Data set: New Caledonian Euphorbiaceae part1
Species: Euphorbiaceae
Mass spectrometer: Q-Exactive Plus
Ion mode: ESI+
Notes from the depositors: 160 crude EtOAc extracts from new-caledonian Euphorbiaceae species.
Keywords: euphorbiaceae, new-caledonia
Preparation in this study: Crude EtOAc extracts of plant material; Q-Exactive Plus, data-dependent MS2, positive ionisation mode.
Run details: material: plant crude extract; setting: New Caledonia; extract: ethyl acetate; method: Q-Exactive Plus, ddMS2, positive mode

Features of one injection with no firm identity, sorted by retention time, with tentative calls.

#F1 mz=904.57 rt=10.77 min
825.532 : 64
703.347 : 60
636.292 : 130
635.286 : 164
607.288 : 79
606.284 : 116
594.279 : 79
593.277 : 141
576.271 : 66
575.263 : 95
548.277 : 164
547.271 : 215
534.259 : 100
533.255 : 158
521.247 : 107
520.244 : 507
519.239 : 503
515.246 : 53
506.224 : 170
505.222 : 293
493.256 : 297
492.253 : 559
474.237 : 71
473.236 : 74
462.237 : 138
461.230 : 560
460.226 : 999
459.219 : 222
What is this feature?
C55H75N4O7+; most likely C55H74N4O7 as [M+H]+. No structure assigned. Likely class: Tetrapyrroles and derivatives. What was isolated is the M+1 isotope of that ion.

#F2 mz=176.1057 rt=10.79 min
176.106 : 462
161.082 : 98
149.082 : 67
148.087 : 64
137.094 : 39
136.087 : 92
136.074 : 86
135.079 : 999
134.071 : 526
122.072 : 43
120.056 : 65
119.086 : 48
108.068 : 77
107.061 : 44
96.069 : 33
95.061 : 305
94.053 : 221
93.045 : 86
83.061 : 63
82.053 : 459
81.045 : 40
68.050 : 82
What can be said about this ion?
Small ions: 161.082 C8H9N4+, 149.082 C7H9N4+, 148.087 C8H10N3+, 136.087 C7H10N3+, 134.071 C7H8N3+, 120.056 C6H6N3+, 68.050 C4H6N+.

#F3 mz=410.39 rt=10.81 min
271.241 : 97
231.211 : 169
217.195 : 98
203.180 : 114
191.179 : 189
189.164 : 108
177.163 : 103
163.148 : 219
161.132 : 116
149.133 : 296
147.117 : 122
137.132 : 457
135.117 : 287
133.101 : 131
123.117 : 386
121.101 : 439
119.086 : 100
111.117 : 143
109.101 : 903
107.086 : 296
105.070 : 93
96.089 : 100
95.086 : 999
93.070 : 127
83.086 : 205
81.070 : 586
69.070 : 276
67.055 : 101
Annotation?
Small ions: 163.148 C12H19+, 161.132 C12H17+, 149.133 C11H17+, 137.132 C10H17+, 119.086 C9H11+, 111.117 C8H15+, 109.101 C8H13+, 107.086 C8H11+, 105.070 C8H9+, 95.086 C7H11+, 93.070 C7H9+, 83.086 C6H11+, 81.070 C6H9+, 69.070 C5H9+, 67.055 C5H7+.

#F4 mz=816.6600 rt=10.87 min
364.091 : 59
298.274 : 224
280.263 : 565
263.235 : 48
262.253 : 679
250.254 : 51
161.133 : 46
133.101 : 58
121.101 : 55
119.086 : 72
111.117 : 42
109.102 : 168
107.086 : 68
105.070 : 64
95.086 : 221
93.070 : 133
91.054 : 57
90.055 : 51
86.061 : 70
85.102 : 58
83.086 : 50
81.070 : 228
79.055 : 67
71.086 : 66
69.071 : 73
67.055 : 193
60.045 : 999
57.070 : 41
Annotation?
Small ions: 119.086 C9H11+, 109.102 C8H13+, 107.086 C8H11+, 105.070 C8H9+, 95.086 C7H11+, 93.070 C7H9+, 91.054 C7H7+, 90.055 C3H8NO2+, 85.102 C6H13+, 83.086 C6H11+, 81.070 C6H9+, 79.055 C6H7+, 71.086 C5H11+, 69.071 C5H9+, 67.055 C5H7+, 60.045 C2H6NO+.

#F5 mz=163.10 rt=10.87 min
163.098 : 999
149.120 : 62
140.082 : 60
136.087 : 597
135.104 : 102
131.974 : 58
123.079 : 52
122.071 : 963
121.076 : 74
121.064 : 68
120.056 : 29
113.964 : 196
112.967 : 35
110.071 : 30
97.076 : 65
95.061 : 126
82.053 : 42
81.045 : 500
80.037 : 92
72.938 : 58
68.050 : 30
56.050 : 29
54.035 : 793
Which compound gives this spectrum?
Small ions: 121.076 C7H9N2+, 95.061 C5H7N2+, 81.045 C4H5N2+, 54.035 C3H4N+.

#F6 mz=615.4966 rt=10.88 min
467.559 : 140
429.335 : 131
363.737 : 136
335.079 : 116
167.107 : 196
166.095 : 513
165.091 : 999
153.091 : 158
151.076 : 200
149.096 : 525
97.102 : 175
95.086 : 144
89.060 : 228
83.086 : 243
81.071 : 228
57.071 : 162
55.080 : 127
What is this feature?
Small ions: 97.102 C7H13+, 95.086 C7H11+, 89.060 C4H9O2+, 83.086 C6H11+, 81.071 C6H9+, 57.071 C4H9+. Often a marker: 89.060 (polyethylene glycol unit); isomers are possible.

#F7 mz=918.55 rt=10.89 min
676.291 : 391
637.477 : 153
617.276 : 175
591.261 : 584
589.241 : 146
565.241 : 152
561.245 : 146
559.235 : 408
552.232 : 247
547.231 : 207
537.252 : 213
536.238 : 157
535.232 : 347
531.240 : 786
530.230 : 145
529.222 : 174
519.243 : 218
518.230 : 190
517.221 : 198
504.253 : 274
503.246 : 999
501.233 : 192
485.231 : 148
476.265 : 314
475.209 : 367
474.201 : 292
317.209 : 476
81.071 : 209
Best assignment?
Ion formula probably C55H73N4O8+. What was isolated is the M+1 isotope of that ion.

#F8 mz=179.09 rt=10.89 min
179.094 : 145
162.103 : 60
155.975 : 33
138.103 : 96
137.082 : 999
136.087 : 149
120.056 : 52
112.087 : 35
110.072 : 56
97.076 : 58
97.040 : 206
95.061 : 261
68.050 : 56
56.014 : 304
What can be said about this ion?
Small ions: 137.082 C6H9N4+, 97.076 C5H9N2+, 97.040 C4H5N2O+, 95.061 C5H7N2+, 68.050 C4H6N+, 56.014 C2H2NO+.

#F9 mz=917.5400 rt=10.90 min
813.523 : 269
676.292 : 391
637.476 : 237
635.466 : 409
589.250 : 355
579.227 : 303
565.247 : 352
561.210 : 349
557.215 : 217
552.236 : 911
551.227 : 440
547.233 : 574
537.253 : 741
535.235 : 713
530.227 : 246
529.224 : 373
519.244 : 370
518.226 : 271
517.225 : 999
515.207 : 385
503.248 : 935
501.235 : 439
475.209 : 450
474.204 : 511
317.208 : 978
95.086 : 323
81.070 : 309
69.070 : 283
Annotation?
Small ions: 95.086 C7H11+, 81.070 C6H9+, 69.070 C5H9+.

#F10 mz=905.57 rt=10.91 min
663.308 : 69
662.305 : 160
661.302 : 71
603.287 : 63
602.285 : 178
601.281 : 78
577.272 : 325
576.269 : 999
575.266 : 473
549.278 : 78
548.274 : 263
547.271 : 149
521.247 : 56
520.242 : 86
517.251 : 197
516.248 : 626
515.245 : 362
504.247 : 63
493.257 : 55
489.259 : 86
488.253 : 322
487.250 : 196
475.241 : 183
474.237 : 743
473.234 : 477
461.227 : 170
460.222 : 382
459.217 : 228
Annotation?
C55H75N4O7+; most likely C55H74N4O7 as [M+H]+. No structure assigned. Likely class: Tetrapyrroles and derivatives. What was isolated is the M+2 isotope of that ion.

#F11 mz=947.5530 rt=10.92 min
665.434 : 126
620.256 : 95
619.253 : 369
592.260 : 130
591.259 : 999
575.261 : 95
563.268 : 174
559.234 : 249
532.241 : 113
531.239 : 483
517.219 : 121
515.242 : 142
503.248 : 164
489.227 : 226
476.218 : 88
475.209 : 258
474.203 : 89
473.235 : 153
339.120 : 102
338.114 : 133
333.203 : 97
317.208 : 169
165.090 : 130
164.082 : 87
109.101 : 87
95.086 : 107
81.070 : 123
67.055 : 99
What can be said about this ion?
Small ions: 109.101 C8H13+, 95.086 C7H11+, 81.070 C6H9+, 67.055 C5H7+.

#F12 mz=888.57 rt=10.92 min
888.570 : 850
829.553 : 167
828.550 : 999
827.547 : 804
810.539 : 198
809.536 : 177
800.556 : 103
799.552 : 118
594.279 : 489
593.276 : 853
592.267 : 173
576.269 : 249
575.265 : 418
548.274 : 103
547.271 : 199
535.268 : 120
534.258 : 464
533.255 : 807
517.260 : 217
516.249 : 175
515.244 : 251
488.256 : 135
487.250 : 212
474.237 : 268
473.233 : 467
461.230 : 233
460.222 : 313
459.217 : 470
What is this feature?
C55H75N4O6+; most likely C55H74N4O6 as [M+H]+. No structure assigned. Likely class: Tetrapyrroles and derivatives. What was isolated is the M+1 isotope of that ion.

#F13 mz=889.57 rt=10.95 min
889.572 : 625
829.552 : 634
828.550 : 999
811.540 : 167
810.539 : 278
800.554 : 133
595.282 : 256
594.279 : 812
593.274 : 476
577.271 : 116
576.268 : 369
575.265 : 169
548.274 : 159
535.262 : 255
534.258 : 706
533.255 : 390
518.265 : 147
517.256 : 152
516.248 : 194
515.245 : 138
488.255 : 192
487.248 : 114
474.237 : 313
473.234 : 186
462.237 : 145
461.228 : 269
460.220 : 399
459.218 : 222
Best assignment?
Ion formula probably C55H75N4O6+. What was isolated is the M+2 isotope of that ion.

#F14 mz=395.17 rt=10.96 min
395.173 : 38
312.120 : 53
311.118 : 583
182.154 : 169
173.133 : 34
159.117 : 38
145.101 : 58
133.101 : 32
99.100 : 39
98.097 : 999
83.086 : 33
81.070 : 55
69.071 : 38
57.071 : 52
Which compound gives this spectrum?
Small ions: 145.101 C11H13+, 98.097 C6H12N+, 81.070 C6H9+, 57.071 C4H9+.

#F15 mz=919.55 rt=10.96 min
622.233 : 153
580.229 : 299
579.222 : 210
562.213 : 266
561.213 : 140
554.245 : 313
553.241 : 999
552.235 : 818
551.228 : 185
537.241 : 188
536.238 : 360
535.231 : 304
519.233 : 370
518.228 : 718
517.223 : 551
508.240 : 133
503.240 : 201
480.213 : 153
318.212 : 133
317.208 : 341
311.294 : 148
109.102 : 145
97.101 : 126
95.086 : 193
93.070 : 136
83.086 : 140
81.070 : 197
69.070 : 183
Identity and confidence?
Ion formula probably C55H73N4O8+. Likely class: Tetrapyrroles and derivatives. What was isolated is the M+2 isotope of that ion.

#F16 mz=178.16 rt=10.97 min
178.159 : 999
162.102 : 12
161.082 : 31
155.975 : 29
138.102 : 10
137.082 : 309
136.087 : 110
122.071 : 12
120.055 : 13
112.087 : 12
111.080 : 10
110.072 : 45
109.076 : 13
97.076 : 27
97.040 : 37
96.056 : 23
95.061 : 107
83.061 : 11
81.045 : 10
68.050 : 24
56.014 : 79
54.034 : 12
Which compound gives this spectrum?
Small ions: 68.050 C4H6N+.

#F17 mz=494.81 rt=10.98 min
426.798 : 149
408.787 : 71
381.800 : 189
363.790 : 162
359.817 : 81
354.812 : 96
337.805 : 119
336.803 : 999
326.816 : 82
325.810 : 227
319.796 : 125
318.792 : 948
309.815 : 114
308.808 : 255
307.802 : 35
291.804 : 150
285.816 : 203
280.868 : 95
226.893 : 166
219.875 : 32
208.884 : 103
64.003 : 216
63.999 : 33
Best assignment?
Likely inorganic or metal-containing ion.

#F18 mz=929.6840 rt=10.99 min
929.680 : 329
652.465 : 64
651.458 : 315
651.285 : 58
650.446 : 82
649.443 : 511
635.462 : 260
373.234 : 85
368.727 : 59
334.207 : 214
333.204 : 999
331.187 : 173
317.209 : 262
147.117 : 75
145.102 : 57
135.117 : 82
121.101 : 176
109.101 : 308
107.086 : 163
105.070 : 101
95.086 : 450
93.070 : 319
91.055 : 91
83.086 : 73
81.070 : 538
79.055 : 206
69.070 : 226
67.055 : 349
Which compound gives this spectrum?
Small ions: 145.102 C11H13+, 109.101 C8H13+, 107.086 C8H11+, 105.070 C8H9+, 95.086 C7H11+, 93.070 C7H9+, 91.055 C7H7+, 83.086 C6H11+, 81.070 C6H9+, 79.055 C6H7+, 69.070 C5H9+, 67.055 C5H7+.

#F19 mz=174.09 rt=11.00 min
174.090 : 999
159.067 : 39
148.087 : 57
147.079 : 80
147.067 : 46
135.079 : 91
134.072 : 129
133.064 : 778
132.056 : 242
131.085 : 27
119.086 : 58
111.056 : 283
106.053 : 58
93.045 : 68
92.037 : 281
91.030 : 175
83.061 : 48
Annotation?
Small ions: 147.067 C7H7N4+, 132.056 C7H6N3+, 119.086 C9H11+.
